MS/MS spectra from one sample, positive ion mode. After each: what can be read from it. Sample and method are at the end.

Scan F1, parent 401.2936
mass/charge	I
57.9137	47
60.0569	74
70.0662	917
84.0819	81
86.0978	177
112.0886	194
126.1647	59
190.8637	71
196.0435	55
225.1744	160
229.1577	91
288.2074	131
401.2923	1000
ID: By mass alone: 84.0819 C5H10N+, 70.0662 C4H8N+. Possible markers: 70.0662 (proline immonium). Observed at 3.7 min.

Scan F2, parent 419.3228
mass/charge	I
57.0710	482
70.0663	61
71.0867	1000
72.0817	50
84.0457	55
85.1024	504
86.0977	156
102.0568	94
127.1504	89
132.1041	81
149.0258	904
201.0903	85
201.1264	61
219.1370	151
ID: By mass alone: 85.1024 C6H13+, 71.0867 C5H11+, 70.0663 C4H8N+, 57.0710 C4H9+. Observed at 3.3 min.

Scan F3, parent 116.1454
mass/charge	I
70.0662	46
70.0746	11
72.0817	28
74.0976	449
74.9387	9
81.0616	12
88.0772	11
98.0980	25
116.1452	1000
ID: Losses from the precursor: C3H6 to 74.0976. By mass alone: 74.0976 C4H12N+, 72.0817 C4H10N+. Observed at 3.5 min.

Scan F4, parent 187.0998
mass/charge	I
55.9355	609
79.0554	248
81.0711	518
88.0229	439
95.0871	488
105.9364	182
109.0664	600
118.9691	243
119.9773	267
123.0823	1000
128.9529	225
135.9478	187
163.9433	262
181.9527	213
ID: By mass alone: 81.0711 C6H9+, 79.0554 C6H7+. Observed at 3.5 min.

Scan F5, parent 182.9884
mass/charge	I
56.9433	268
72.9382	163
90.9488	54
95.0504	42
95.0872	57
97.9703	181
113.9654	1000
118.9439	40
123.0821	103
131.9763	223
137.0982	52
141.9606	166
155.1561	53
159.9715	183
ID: Likely inorganic or metal-containing ion. Confidence 0.80. Observed at 3.4 min.

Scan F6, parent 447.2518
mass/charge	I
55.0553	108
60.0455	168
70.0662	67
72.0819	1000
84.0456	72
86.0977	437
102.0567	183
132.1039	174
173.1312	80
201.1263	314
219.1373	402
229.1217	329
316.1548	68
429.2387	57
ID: Candidate ion formulas, none certain: C24H35N2O6+ (score 0.10, explains 75%). By mass alone: 84.0456 C4H6NO+, 72.0819 C4H10N+, 70.0662 C4H8N+, 60.0455 C2H6NO+, 55.0553 C4H7+. Observed at 3.6 min.

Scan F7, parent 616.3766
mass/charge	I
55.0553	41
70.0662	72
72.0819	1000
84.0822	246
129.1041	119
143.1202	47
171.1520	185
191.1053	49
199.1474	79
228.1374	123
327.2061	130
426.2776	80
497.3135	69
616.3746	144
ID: Candidate ion formulas, none certain: C35H55NO6P+ (score 0.19, explains 69%). By mass alone: 72.0819 C4H10N+, 70.0662 C4H8N+. Observed at 3.6 min.

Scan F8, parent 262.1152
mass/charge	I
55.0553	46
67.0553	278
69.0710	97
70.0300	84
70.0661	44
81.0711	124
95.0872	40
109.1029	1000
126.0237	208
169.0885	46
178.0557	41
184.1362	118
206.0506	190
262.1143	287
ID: By mass alone: 67.0553 C5H7+. Observed at 3.7 min.

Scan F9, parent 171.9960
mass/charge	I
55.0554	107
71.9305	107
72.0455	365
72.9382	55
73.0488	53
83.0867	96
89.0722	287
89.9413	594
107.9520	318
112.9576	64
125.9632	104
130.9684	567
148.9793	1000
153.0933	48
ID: Likely inorganic or metal-containing ion. Confidence 0.80. Observed at 3.6 min.

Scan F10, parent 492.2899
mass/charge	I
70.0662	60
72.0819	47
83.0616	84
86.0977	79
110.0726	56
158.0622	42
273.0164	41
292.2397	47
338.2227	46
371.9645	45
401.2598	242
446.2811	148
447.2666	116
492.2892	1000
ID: Candidate ion formulas, none certain: C26H42N3O4S+ (score 0.14, explains 80%). Losses from the precursor: CH3NO to 447.2666. By mass alone: 83.0616 C4H7N2+, 72.0819 C4H10N+, 70.0662 C4H8N+. Possible markers: 70.0662 (proline immonium). Observed at 3.4 min.

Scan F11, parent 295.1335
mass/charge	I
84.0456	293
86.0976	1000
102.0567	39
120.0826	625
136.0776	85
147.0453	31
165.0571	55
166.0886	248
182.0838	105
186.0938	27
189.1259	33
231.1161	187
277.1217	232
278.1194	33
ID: Losses from the precursor: H2O to 277.1217, CH2O2 + H2O to 231.1161. By mass alone: 86.0976 C5H12N+, 84.0456 C4H6NO+. Possible markers: 86.0976 (leucine or isoleucine immonium), 84.0456 (glutamate or glutamine fragment). Observed at 3.3 min.

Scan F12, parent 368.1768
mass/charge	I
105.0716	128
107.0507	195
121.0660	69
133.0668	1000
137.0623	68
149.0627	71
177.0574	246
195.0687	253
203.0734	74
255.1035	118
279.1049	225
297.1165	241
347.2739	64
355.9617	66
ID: By mass alone: 121.0660 C8H9O+. Observed at 3.6 min.

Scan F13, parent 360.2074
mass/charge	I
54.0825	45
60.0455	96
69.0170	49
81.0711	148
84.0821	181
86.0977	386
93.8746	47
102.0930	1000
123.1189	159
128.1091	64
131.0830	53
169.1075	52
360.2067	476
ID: By mass alone: 86.0977 C5H12N+, 81.0711 C6H9+, 60.0455 C2H6NO+. Possible markers: 86.0977 (leucine or isoleucine immonium). Observed at 3.4 min.

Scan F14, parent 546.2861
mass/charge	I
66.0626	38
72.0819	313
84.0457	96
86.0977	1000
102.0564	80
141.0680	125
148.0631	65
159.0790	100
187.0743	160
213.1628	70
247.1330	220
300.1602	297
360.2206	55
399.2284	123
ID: By mass alone: 84.0457 C4H6NO+, 72.0819 C4H10N+. Observed at 3.5 min.

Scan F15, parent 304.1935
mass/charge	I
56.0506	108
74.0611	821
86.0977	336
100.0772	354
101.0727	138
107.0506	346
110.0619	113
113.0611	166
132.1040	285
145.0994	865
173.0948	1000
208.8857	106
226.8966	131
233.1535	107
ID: By mass alone: 86.0977 C5H12N+, 74.0611 C3H8NO+, 56.0506 C3H6N+. Possible markers: 86.0977 (leucine or isoleucine immonium). Observed at 3.4 min.

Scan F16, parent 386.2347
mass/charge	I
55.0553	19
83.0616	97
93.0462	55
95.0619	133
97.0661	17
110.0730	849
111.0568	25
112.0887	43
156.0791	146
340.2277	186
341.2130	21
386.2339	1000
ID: Losses from the precursor: CH2O2 to 340.2277. By mass alone: 83.0616 C4H7N2+. Observed at 3.4 min.

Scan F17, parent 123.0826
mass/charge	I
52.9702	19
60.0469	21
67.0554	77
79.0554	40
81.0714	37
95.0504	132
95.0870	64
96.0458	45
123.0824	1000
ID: Losses from the precursor: CO to 95.0870, C2H4 to 95.0504, C2H2O to 81.0714. By mass alone: 95.0504 C6H7O+, 79.0554 C6H7+, 67.0554 C5H7+. Observed at 3.5 min.

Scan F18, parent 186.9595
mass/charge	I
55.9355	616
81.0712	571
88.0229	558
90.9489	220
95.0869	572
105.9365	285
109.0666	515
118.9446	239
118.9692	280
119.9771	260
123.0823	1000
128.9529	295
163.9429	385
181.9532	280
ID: Likely inorganic or metal-containing ion. Confidence 0.80. Observed at 3.5 min.

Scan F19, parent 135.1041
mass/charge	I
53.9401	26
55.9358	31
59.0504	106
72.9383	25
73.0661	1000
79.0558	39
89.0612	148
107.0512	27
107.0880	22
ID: Losses from the precursor: C2H6O to 89.0612. By mass alone: 59.0504 C3H7O+. Observed at 3.3 min.

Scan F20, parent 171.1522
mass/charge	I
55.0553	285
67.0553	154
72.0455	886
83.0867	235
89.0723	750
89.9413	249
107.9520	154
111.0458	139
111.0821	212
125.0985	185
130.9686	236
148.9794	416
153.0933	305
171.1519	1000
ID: By mass alone: 83.0867 C6H11+, 72.0455 C3H6NO+, 67.0553 C5H7+, 55.0553 C4H7+. Observed at 3.5 min.

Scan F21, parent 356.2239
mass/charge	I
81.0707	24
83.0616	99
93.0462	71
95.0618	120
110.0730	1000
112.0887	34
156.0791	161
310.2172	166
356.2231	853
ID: Losses from the precursor: CH2O2 to 310.2172. By mass alone: 83.0616 C4H7N2+. Observed at 3.5 min.

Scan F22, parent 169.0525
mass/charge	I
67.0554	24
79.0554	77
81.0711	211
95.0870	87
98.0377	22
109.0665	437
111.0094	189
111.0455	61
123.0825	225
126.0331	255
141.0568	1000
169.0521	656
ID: Losses from the precursor: CO to 141.0568. By mass alone: 81.0711 C6H9+, 79.0554 C6H7+. Observed at 3.5 min.

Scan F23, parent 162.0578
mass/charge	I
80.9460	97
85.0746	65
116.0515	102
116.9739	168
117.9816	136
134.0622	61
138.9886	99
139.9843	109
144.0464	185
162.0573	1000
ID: Ion formula probably C6H12NO2S+. The call may need more than this one scan. Observed at 3.6 min.

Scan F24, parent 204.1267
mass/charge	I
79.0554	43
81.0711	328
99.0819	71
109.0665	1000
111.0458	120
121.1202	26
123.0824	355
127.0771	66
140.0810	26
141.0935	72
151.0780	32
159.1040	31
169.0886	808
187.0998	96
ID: Losses from the precursor: H2O + NH3 to 169.0886. By mass alone: 81.0711 C6H9+. Observed at 3.5 min.

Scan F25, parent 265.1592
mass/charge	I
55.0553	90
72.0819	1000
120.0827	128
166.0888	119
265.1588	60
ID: Ion formula probably C11H25N2O3S+. Confidence 0.57. Observed at 3.7 min.
Peaks:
  265.1588 = precursor
  166.0888 = C6H16NO2S+ (C5H9NO lost)
  72.0819 = C4H10N+
  55.0553 = C4H7+

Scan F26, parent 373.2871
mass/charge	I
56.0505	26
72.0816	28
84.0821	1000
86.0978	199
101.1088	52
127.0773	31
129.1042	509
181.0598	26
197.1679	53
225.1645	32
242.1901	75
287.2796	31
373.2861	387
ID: C23H37N2O2+; most likely C23H36N2O2 as [M+H]+. No structure assigned. Observed at 3.6 min.

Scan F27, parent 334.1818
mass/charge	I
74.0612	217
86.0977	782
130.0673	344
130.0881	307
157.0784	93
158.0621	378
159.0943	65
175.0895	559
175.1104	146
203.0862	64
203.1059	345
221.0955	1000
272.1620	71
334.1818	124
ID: C14H28N3O4S+; most likely C14H27N3O4S as [M+H]+. No structure assigned. A better scan would help confirm this. Confidence 0.73. Observed at 3.4 min.
Possible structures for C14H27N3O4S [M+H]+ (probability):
  Ala-Ile-Met, CCC(C)C(NC(=O)C(C)N)C(=O)NC(CCSC)C(=O)O, p=0.23
  Ala-Leu-Met, CSCCC(NC(=O)C(CC(C)C)NC(=O)C(C)N)C(=O)O, p=0.06
  none of these, p=0.71
Peaks:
  334.1818 = precursor
  272.1620 = C12H22N3O4+ (C2H6S lost)
  221.0955 = C8H17N2O3S+
  203.1059 = C13H15O2+
  203.0862 = C8H15N2O2S+
  175.0895 = C7H15N2OS+
  159.0943 = C7H15N2S+
  158.0621 = C7H12NOS+
  157.0784 = C7H13N2S+
  130.0673 = C6H12NS+
  74.0612 = C3H8NO+

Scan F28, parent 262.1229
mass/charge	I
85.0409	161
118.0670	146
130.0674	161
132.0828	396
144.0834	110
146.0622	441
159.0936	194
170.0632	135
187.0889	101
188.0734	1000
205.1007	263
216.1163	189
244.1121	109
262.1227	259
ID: Ion formula probably C10H20N3O3S+. Confidence 0.73. Observed at 3.5 min.
Peaks:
  262.1227 = precursor
  244.1121 = C10H18N3O2S+ (H2O lost)
  216.1163 = C9H18N3OS+ (CH2O2 lost)
  205.1007 = C8H17N2O2S+ (C2H3NO lost)
  188.0734 = C8H14NO2S+ (C2H6N2O lost)
  187.0889 = C8H15N2OS+ (C2H5NO2 lost)
  170.0632 = C8H12NOS+ (C2H8N2O2 lost)
  146.0622 = C6H12NOS+
  144.0834 = C7H14NS+
  130.0674 = C6H12NS+
  85.0409 = C3H5N2O+

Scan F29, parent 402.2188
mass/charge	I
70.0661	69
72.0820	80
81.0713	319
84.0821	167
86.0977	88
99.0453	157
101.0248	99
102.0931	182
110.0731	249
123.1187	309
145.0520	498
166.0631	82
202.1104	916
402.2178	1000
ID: By mass alone: 99.0453 C5H7O2+, 84.0821 C5H10N+, 72.0820 C4H10N+, 70.0661 C4H8N+. Possible markers: 84.0821 (lysine or pipecolate immonium). Observed at 3.5 min.

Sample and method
Organism: Mus musculus
Instrument: Q Exactive
Study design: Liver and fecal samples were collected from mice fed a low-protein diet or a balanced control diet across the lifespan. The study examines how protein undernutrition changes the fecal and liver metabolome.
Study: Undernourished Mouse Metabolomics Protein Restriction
